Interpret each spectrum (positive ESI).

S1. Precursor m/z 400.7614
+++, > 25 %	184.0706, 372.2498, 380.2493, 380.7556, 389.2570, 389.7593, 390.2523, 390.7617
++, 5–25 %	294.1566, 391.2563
No confident formula. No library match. Retention time: 777 s.

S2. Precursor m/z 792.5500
+++, > 25 %	184.0715 [C5H15NO4P+], 649.5139, 650.5274, 788.6100, 790.5395
++, 5–25 %	185.0763, 605.5510, 651.5191, 789.6183, 792.5457
Tentative composition C45H79NO8P+. Retention time: 788 s.

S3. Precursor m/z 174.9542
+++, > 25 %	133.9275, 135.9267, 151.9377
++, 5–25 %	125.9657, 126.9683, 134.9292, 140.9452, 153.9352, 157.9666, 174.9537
Reads as inorganic or metal-containing ion. This scan alone may not settle the call. Retention time: 800 s.

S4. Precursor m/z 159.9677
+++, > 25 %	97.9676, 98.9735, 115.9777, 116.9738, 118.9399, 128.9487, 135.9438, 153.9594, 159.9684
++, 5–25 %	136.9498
Reads as inorganic or metal-containing ion. This scan alone may not settle the call. Retention time: 809 s.

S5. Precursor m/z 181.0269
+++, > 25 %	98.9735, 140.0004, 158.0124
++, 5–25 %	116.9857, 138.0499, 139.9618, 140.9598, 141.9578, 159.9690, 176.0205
Reads as inorganic or metal-containing ion. This scan alone may not settle the call. Retention time: 889 s.

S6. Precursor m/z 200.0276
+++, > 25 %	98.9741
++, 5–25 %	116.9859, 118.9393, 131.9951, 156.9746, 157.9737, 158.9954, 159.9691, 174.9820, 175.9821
Reads as inorganic or metal-containing ion. Retention time: 898 s.

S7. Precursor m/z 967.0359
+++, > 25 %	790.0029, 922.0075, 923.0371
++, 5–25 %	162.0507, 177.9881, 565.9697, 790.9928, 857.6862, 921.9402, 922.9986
Losses from the precursor: CO2 to 923.0371, CH3NO to 922.0075. No confident formula. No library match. Retention time: 899 s.

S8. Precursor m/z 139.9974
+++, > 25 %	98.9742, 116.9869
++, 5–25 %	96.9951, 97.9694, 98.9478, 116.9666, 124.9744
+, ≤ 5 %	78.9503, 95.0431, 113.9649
Reads as inorganic or metal-containing ion. Retention time: 901 s.

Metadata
Source: Mus musculus
MS platform: maXis
Preparation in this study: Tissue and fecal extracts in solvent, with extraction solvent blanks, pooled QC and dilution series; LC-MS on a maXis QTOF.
Data set: CalTech murine model autism study
